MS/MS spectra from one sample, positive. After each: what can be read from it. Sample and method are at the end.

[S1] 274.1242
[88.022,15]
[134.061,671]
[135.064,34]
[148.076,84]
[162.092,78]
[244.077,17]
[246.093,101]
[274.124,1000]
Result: Precursor loses C2H4 to 246.093. Formula candidates: C16H17FNO2+ 0.37. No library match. Observed at 1618 s.

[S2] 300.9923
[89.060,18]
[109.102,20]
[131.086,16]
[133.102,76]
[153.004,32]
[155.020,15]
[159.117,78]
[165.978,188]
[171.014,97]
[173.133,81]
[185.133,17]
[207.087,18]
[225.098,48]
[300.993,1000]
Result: Ion formula probably C14H9N2S3+. Observed at 1848 s.

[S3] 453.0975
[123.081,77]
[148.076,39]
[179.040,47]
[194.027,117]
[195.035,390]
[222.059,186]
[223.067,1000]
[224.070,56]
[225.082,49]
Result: Reads as siloxane background ion. Observed at 1702 s.

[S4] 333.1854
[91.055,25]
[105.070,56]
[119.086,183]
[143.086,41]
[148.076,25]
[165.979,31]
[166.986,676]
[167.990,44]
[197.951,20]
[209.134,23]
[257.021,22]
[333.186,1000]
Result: Composition C23H25O2+; not identified further. A better scan would help confirm this. Observed at 1728 s.

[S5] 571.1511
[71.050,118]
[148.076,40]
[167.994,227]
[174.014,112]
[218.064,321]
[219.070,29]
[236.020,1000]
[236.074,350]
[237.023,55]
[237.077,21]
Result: Ion formula probably C27H31N4O4S3+. Observed at 1720 s.
Assigned peaks: m/z 71.050 C4H7O+; m/z 167.994 C7H6NS2+; m/z 218.064 C12H12NOS+; m/z 236.020 C11H10NOS2+; m/z 236.074 C10H12N4OS+•

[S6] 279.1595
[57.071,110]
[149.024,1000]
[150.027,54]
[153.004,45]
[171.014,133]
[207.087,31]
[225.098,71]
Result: Ion C16H23O4+, likely [M+H]+ of C16H22O4; structure open. Likely class: Benzene and substituted derivatives. Observed at 1742 s.
Structure candidates for C16H22O4 [M+H]+, most likely first: Dibutyl phthalate, CCCCOC(=O)c1ccccc1C(=O)OCCCC 0.30; Diisobutyl phthalate, CC(C)COC(=O)c1ccccc1C(=O)OCC(C)C 0.11; none of these 0.59
Assigned peaks: m/z 57.071 C4H9+; m/z 149.024 C8H5O3+

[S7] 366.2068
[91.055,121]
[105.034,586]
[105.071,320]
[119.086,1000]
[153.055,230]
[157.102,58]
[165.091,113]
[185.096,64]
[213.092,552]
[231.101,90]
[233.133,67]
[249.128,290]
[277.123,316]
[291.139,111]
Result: Ion formula probably C23H28NO3+. Observed at 1607 s.
Assigned peaks: m/z 91.055 C7H7+; m/z 105.034 C7H5O+; m/z 105.071 C8H9+; m/z 119.086 C9H11+; m/z 153.055 C8H9O3+; m/z 157.102 C12H13+; m/z 165.091 C10H13O2+; m/z 213.092 C14H13O2+; m/z 233.133 C18H17+; m/z 249.128 C18H17O+; m/z 277.123 C19H17O2+ loss of C4H11NO; m/z 291.139 C20H19O2+ loss of C3H9NO

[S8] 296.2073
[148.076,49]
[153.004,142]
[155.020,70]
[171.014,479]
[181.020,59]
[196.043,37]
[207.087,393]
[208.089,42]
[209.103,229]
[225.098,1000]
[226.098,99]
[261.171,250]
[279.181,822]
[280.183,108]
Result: Precursor loses NH3 to 279.181, H2O + NH3 to 261.171. Formula: undetermined. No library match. Observed at 1865 s.

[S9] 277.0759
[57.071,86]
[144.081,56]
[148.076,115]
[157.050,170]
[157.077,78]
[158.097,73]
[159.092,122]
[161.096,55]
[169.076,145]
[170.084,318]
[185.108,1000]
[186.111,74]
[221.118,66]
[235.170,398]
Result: Low-mass fragments fit 158.097 C11H12N+, 157.077 C10H9N2+, 144.081 C10H10N+, 57.071 C4H9+. Formula: undetermined. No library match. Observed at 1723 s.

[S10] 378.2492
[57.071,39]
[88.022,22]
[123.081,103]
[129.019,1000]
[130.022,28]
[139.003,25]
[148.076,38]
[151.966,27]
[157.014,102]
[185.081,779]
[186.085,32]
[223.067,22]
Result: Tentatively Tributyl citrate, CCCCOC(=O)CC(O)(CC(=O)OCCCC)C(=O)OCCCC (C18H32O7, [M+NH4]+). Observed at 1735 s.
Structure candidates for C18H32O7 [M+NH4]+, most likely first: Tributyl citrate, CCCCOC(=O)CC(O)(CC(=O)OCCCC)C(=O)OCCCC 0.58; dibutyl 2-(1-butylperoxyethenyl)-2-hydroxybutanedioate, C=C(OOCCCC)C(O)(CC(=O)OCCCC)C(=O)OCCCC 0.13; tris(2-methylpropyl) 2-hydroxypropane-1,2,3-tricarboxylate, CC(C)COC(=O)CC(O)(CC(=O)OCC(C)C)C(=O)OCC(C)C 0.09; CCCCOC(=O)CC(O)(CC(=O)OCC(C)C)C(=O)OCC(C)C 0.04; none of these 0.16
Assigned peaks: m/z 123.081 C8H11O+; m/z 129.019 C5H5O4+; m/z 157.014 C6H5O5+; m/z 185.081 C9H13O4+

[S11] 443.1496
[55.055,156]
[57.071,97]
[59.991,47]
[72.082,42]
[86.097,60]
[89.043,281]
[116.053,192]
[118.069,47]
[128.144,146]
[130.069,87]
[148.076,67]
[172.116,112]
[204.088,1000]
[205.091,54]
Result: Low-mass fragments fit 128.144 C8H18N+, 86.097 C5H12N+, 57.071 C4H9+, 55.055 C4H7+. Formula candidates: C19H27N2O8S+ 0.19. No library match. Observed at 1883 s.

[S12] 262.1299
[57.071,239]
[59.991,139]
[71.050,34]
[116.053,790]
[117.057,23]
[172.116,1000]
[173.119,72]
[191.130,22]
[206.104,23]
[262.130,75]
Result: Ion C12H24NOS2+, likely [M+H]+ of C12H23NOS2; structure open. Observed at 1621 s.
Structure candidates for C12H23NOS2 [M+H]+, most likely first: CCCCN(CCCC)C(=S)SCC(C)=O (in silico) 0.15; CCCCN(CCCC)C(=S)SCC1CO1 (in silico) 0.03; none of these 0.82
Assigned peaks: m/z 57.071 C4H9+; m/z 59.991 CH2NS+; m/z 116.053 C5H10NS+; m/z 172.116 C9H18NS+ loss of C3H6OS; m/z 262.130 C12H24NOS2+ (precursor)

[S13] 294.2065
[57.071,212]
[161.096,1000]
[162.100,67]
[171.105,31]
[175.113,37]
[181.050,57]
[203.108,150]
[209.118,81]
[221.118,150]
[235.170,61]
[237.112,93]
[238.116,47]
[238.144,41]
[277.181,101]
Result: Ion C17H28NO3+, likely [M+NH4]+ of C17H24O3; structure open. Observed at 1681 s.
Assigned peaks: m/z 57.071 C4H9+; m/z 161.096 C11H13O+; m/z 209.118 C12H17O3+ loss of C5H11N; m/z 221.118 C13H17O3+ loss of C4H11N; m/z 238.144 C13H20NO3+ loss of C4H8; m/z 277.181 C17H25O3+ loss of NH3

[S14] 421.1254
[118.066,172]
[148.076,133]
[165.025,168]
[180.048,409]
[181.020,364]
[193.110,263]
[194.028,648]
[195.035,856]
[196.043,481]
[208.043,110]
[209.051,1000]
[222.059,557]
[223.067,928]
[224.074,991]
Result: Ion formula probably C20H25N2O4S2+. Observed at 1630 s.
Assigned peaks: m/z 118.066 C8H8N+; m/z 148.076 C9H10NO+; m/z 165.025 C8H7NOS+•; m/z 180.048 C9H10NOS+; m/z 181.020 C8H7NO2S+•; m/z 193.110 C11H15NO2+•; m/z 194.028 C9H8NO2S+; m/z 195.035 C9H9NO2S+•; m/z 196.043 C9H10NO2S+; m/z 208.043 C10H10NO2S+; m/z 209.051 C10H11NO2S+•; m/z 222.059 C11H12NO2S+; m/z 223.067 C11H13NO2S+•; m/z 224.074 C11H14NO2S+

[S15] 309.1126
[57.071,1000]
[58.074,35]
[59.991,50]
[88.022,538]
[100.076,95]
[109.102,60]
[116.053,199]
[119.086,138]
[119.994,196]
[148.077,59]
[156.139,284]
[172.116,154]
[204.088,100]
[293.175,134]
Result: Low-mass fragments fit 119.086 C9H11+, 109.102 C8H13+, 100.076 C5H10NO+, 57.071 C4H9+. Formula candidates: C11H21N2O6S+ 0.09. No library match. Observed at 1687 s.

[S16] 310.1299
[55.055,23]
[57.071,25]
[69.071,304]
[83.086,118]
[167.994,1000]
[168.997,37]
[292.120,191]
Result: Ion C16H24NOS2+, likely [M+H]+ of C16H23NOS2; structure open. Likely class: Benzothiazoles. Observed at 1893 s.
Assigned peaks: m/z 69.071 C5H9+; m/z 83.086 C6H11+; m/z 167.994 C7H6NS2+; m/z 292.120 C16H22NS2+ loss of H2O

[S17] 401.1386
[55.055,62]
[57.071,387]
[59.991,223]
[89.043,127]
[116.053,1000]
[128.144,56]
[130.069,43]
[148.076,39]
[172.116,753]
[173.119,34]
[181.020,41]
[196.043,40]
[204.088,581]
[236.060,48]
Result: Low-mass fragments fit 128.144 C8H18N+, 57.071 C4H9+, 55.055 C4H7+. Formula candidates: C17H25N2O7S+ 0.32. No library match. Observed at 1859 s.

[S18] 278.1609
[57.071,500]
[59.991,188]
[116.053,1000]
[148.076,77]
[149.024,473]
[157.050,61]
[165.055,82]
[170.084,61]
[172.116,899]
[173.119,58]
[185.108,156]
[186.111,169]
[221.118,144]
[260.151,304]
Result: Ion C13H28NOS2+, likely [M+H]+ of C13H27NOS2; structure open. Observed at 1640 s.
Assigned peaks: m/z 57.071 C4H9+; m/z 59.991 CH2NS+; m/z 116.053 C5H10NS+; m/z 172.116 C9H18NS+; m/z 260.151 C13H26NS2+ loss of H2O

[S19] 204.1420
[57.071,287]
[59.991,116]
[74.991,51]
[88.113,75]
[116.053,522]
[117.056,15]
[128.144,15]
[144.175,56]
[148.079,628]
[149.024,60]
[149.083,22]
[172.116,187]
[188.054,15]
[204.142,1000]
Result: [M+H]+ of C10H21NOS; a weak lead is O-methyl N,N-dibutylcarbamothioate, CCCCN(CCCC)C(=S)OC or something close to it. Observed at 1772 s.
Structure candidates for C10H21NOS [M+H]+, most likely first: O-methyl N,N-dibutylcarbamothioate, CCCCN(CCCC)C(=S)OC 0.40; none of these 0.60
Assigned peaks: m/z 57.071 C4H9+; m/z 59.991 CH2NS+; m/z 74.991 C2H3OS+; m/z 88.113 C5H14N+; m/z 116.053 C5H10NS+ loss of C5H12O; m/z 144.175 C9H22N+ loss of COS; m/z 148.079 C6H14NOS+ loss of C4H8; m/z 172.116 C9H18NS+ loss of CH4O; m/z 204.142 C10H22NOS+ (precursor)

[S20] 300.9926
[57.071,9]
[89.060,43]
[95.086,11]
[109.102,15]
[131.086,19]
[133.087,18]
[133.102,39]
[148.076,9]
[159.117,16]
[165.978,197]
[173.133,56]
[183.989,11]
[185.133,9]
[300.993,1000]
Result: Ion C14H9N2S3+, likely [M+H]+ of C14H8N2S3; structure open. A better scan would help confirm this. Observed at 1916 s.
Structure candidates for C14H8N2S3 [M+H]+, most likely first: 2-(1,3-benzothiazol-2-ylsulfanyl)-1,3-benzothiazole, c1ccc2sc(Sc3nc4ccccc4s3)nc2c1 0.07; 1-isothiocyanato-4-(4-isothiocyanatophenyl)sulfanylbenzene, S=C=Nc1ccc(Sc2ccc(N=C=S)cc2)cc1 0.06; 1-isothiocyanato-3-(3-isothiocyanatophenyl)sulfanylbenzene, S=C=Nc1cccc(Sc2cccc(N=C=S)c2)c1 0.03; none of these 0.84
Assigned peaks: m/z 165.978 C7H4NS2+; m/z 300.993 C14H9N2S3+ (precursor)

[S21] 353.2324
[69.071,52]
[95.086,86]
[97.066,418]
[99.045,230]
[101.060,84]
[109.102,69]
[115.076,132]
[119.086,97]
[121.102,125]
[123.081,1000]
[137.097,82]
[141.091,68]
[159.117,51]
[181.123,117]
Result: Ion C20H33O5+, likely [M+H]+ of C20H32O5; structure open. Observed at 1753 s.
Assigned peaks: m/z 69.071 C5H9+; m/z 95.086 C7H11+; m/z 97.066 C6H9O+; m/z 99.045 C5H7O2+; m/z 101.060 C5H9O2+; m/z 109.102 C8H13+; m/z 115.076 C6H11O2+; m/z 119.086 C9H11+; m/z 121.102 C9H13+; m/z 123.081 C8H11O+; m/z 137.097 C9H13O+; m/z 141.091 C8H13O2+; m/z 159.117 C12H15+; m/z 181.123 C11H17O2+

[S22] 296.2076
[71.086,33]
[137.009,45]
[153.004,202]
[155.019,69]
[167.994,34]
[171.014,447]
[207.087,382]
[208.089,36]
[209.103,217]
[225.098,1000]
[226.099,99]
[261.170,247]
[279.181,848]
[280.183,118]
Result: Precursor loses NH3 to 279.181, H2O + NH3 to 261.170. Formula: undetermined. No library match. Observed at 1766 s.

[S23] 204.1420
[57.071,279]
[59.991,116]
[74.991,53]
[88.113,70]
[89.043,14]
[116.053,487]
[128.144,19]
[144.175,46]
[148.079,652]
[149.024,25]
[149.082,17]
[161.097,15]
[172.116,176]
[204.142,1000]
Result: [M+H]+ of C10H21NOS; a weak lead is O-methyl N,N-dibutylcarbamothioate, CCCCN(CCCC)C(=S)OC or something close to it. Observed at 1792 s.
Structure candidates for C10H21NOS [M+H]+, most likely first: O-methyl N,N-dibutylcarbamothioate, CCCCN(CCCC)C(=S)OC 0.40; none of these 0.60
Assigned peaks: m/z 57.071 C4H9+; m/z 59.991 CH2NS+; m/z 74.991 C2H3OS+; m/z 88.113 C5H14N+; m/z 116.053 C5H10NS+ loss of C5H12O; m/z 144.175 C9H22N+ loss of COS; m/z 148.079 C6H14NOS+ loss of C4H8; m/z 172.116 C9H18NS+ loss of CH4O; m/z 204.142 C10H22NOS+ (precursor)

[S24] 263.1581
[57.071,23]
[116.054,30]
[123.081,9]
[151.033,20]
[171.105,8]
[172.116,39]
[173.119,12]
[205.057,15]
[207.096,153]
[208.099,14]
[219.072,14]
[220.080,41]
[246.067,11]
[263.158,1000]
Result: Ion C15H23N2S+, likely [M+H]+ of C15H22N2S; structure open. Observed at 1729 s.
Structure candidates for C15H22N2S [M+H]+, most likely first: N,N-dibutyl-1,3-benzothiazol-2-amine, CCCCN(CCCC)c1nc2ccccc2s1 0.23; N,N-bis(2-methylpropyl)-1,3-benzothiazol-2-amine, CC(C)CN(CC(C)C)c1nc2ccccc2s1 0.04; none of these 0.73
Assigned peaks: m/z 57.071 C4H9+; m/z 116.054 C5H10NS+; m/z 151.033 C7H7N2S+; m/z 172.116 C9H18NS+ loss of C6H5N; m/z 207.096 C11H15N2S+ loss of C4H8; m/z 263.158 C15H23N2S+ (precursor)

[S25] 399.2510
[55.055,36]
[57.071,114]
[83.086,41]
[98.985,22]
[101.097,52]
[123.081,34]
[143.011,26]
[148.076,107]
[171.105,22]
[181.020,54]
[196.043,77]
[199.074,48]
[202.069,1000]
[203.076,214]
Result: Composition C18H40O7P+; not identified further. Some main peaks are unassigned, so the spectrum may be mixed. Observed at 1650 s.

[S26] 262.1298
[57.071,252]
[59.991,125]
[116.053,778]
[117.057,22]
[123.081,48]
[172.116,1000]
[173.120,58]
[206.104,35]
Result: Ion C12H24NOS2+, likely [M+H]+ of C12H23NOS2; structure open. Observed at 1667 s.
Structure candidates for C12H23NOS2 [M+H]+, most likely first: CCCCN(CCCC)C(=S)SCC(C)=O (in silico) 0.15; CCCCN(CCCC)C(=S)SCC1CO1 (in silico) 0.03; none of these 0.82
Assigned peaks: m/z 57.071 C4H9+; m/z 59.991 CH2NS+; m/z 116.053 C5H10NS+; m/z 123.081 C8H11O+; m/z 172.116 C9H18NS+ loss of C3H6OS

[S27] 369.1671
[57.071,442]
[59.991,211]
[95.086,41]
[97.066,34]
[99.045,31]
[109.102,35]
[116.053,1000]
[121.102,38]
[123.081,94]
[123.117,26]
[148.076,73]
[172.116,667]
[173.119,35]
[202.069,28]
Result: Formula candidates: C18H29N2O2S2+ 0.59. The first would be C18H28N2O2S2 as [M+H]+. Under C18H29N2O2S2+: fragment formulas: 172.116 C9H18NS+, 148.076 C9H10NO+, 123.081 C8H11O+, 116.053 C5H10NS+, 95.086 C7H11+, 59.991 CH2NS+, 57.071 C4H9+. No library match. Observed at 1708 s.

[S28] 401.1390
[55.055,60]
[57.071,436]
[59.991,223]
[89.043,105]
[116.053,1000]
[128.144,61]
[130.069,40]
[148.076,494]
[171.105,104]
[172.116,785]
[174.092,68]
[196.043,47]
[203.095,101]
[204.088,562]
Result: Low-mass fragments fit 128.144 C8H18N+, 57.071 C4H9+, 55.055 C4H7+. Formula candidates: C17H25N2O7S+ 0.12. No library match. Observed at 1897 s.

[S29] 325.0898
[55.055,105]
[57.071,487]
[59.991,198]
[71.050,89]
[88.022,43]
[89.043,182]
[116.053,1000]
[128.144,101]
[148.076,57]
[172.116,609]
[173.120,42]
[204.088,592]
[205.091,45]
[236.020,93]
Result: Low-mass fragments fit 71.050 C4H7O+, 57.071 C4H9+, 55.055 C4H7+. Formula: undetermined. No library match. Observed at 1870 s.

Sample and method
Source given for the study: environmental samples
Study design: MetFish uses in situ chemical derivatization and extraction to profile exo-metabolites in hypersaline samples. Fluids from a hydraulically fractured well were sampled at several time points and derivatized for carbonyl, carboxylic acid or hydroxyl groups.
Run details: material: fracking fluid; method: hydroxyl derivatization
Data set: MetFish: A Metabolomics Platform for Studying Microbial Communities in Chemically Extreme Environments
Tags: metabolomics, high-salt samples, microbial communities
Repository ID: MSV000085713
